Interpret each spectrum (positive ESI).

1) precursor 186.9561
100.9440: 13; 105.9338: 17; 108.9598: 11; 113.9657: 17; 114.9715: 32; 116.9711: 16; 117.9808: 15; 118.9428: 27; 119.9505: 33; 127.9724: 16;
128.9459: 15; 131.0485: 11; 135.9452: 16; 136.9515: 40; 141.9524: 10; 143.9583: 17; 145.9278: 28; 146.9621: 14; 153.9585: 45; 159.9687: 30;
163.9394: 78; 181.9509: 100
Reads as inorganic or metal-containing ion. Observed at 15.0 min.

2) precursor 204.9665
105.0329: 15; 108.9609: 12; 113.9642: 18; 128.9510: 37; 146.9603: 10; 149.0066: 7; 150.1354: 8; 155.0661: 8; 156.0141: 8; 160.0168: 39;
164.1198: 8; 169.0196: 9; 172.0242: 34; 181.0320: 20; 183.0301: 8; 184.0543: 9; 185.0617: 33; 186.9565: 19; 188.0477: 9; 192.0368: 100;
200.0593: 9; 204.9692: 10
Mass differences fit H2O to 186.9565. No confident formula. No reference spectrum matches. Observed at 14.8 min.

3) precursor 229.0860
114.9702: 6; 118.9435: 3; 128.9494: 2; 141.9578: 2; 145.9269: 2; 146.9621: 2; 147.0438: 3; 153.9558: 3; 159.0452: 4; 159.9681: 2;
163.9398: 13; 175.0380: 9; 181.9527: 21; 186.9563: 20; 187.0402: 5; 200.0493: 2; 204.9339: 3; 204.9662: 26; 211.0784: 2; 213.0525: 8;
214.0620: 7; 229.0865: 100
Likely formula C14H12O3 ([M+H]+, ion C14H13O3+). Observed at 14.9 min.

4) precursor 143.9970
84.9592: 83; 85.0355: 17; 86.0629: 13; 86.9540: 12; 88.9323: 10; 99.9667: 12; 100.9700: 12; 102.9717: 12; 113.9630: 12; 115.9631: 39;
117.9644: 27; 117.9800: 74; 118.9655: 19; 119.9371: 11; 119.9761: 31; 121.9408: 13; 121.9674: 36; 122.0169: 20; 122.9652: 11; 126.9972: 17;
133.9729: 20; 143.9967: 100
Reads as inorganic or metal-containing ion. Observed at 14.8 min.

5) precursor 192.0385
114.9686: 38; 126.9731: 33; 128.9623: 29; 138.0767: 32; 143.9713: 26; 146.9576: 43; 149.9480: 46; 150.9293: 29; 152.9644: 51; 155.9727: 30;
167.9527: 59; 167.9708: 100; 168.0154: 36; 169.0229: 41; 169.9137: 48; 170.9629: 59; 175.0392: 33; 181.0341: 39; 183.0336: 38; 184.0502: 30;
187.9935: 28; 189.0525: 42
Reads as inorganic or metal-containing ion. Observed at 14.9 min.

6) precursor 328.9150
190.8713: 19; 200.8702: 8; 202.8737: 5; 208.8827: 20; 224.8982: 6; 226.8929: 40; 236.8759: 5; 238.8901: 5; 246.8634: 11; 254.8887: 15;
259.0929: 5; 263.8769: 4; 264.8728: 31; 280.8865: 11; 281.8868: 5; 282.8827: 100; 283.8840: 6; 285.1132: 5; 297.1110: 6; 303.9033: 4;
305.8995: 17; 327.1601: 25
Reads as inorganic or metal-containing ion. Observed at 14.9 min.

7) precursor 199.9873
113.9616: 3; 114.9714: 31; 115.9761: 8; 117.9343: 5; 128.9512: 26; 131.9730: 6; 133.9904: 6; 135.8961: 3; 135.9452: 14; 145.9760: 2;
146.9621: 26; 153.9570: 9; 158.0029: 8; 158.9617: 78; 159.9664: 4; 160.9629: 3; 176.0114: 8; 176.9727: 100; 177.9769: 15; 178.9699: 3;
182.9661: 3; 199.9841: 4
Reads as inorganic or metal-containing ion. Observed at 14.9 min.

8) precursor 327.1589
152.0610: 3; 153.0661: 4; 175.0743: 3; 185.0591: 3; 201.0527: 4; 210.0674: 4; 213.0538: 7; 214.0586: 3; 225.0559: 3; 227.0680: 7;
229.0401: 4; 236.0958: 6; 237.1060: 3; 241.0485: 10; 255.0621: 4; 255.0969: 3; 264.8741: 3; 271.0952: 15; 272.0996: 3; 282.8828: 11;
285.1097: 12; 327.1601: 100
Tentative composition C20H23O4+. Observed at 15.0 min.

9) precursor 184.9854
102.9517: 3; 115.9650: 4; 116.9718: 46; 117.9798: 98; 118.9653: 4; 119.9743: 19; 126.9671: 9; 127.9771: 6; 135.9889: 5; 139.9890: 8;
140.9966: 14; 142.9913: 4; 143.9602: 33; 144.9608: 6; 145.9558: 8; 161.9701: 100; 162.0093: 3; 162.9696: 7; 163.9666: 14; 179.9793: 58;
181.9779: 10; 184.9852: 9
Reads as inorganic or metal-containing ion. Observed at 14.7 min.

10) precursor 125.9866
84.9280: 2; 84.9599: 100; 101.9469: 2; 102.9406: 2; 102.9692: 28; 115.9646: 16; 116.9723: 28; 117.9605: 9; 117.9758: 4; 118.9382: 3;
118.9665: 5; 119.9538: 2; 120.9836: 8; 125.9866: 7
Reads as inorganic or metal-containing ion. Observed at 14.7 min.

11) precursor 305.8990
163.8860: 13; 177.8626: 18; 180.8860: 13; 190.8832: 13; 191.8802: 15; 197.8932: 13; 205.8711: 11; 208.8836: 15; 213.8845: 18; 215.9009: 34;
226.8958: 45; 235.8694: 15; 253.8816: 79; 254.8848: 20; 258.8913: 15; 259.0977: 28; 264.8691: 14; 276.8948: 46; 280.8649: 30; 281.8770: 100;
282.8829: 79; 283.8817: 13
Reads as inorganic or metal-containing ion. Observed at 14.9 min.

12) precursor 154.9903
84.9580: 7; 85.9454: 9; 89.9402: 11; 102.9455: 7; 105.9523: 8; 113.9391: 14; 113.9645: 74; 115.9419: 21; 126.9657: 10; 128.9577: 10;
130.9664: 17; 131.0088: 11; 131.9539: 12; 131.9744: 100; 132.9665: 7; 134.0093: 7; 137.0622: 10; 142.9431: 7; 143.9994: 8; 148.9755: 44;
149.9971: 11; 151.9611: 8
Reads as inorganic or metal-containing ion. Observed at 14.9 min.

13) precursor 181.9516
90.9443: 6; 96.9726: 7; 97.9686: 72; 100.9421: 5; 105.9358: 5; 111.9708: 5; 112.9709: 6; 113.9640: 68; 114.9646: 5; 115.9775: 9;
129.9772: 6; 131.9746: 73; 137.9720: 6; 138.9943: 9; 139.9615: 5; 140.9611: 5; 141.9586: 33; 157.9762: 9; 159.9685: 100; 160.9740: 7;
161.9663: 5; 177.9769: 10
Reads as inorganic or metal-containing ion. Observed at 15.0 min.

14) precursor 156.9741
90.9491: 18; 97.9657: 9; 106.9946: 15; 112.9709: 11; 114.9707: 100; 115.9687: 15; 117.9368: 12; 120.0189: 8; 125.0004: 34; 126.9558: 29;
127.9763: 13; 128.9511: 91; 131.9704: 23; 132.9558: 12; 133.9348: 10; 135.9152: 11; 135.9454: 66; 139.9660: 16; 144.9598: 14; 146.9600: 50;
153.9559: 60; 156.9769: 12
Reads as inorganic or metal-containing ion. Observed at 14.9 min.

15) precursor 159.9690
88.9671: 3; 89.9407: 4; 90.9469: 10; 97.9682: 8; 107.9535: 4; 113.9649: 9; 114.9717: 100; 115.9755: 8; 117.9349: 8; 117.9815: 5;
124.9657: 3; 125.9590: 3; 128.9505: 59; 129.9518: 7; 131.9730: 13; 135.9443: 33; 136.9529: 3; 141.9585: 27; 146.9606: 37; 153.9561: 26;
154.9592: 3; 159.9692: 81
Reads as inorganic or metal-containing ion. Observed at 14.9 min.

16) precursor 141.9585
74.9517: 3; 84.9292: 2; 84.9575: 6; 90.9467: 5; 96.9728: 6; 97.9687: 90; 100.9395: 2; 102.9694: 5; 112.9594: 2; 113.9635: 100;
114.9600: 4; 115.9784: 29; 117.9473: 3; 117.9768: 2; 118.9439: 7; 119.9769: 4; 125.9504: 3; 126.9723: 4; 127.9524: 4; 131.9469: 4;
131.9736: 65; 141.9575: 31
Reads as inorganic or metal-containing ion. Observed at 14.8 min.

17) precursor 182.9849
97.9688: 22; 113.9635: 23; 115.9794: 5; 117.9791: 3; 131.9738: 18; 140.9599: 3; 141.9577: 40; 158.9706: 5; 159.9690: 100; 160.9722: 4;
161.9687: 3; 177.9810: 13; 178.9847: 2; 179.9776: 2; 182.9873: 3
Reads as inorganic or metal-containing ion. Observed at 14.8 min.

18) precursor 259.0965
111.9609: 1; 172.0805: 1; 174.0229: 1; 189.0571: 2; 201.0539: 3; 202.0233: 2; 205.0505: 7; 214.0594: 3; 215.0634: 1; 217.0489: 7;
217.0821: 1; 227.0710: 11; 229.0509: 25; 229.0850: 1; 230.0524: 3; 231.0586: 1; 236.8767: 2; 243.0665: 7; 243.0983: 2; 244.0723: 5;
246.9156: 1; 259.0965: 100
The ion is C15H15O4+. A better scan would help confirm this. Observed at 14.9 min.

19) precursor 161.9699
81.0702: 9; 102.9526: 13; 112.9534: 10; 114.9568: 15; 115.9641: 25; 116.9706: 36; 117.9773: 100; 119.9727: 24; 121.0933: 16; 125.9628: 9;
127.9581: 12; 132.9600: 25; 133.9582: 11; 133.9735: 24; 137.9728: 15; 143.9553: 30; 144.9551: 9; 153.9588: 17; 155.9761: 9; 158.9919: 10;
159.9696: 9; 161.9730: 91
Reads as inorganic or metal-containing ion. Observed at 14.7 min.

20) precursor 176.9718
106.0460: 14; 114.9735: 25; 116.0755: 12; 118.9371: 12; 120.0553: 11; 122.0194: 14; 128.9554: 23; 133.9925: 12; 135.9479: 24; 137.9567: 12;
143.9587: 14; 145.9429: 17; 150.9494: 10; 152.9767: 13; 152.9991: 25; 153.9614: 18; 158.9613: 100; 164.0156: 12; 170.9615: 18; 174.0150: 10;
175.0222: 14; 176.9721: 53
Tentative composition CH7O6P2+. A better scan would help confirm this. Some main peaks are unassigned, so the spectrum may be mixed. Observed at 14.9 min.

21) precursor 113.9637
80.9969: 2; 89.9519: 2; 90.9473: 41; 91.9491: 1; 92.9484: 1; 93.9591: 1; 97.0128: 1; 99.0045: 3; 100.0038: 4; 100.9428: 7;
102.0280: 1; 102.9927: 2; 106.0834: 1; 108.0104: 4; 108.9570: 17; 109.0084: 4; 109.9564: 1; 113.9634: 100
Reads as inorganic or metal-containing ion. Observed at 14.7 min.

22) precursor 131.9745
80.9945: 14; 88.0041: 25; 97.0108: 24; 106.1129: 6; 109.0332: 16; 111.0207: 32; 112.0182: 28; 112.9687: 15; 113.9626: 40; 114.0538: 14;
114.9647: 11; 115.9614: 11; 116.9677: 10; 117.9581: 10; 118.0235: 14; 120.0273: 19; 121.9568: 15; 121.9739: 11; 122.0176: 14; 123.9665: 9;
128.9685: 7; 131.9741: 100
Likely iron adduct ion: FeC2H6NO2+. A better scan would help confirm this. Observed at 14.7 min.

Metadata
Sample origin: Citrus sinensis
MS platform: maXis 4G
Study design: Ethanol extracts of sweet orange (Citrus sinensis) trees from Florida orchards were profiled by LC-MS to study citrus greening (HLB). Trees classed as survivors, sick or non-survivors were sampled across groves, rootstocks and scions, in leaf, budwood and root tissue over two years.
Preparation in this study: Ethanol extraction of leaf, budwood and root tissue; LC-MS/MS on a Bruker maXis 4G qTOF; ethanol blanks run on plates.
Health: Survivor
Strain: Hamlin scion
Extract: ethanol
Genotype: rootstock Swingle
Setting: orchard grove
Disease rating: 1
Material: Roots
Title: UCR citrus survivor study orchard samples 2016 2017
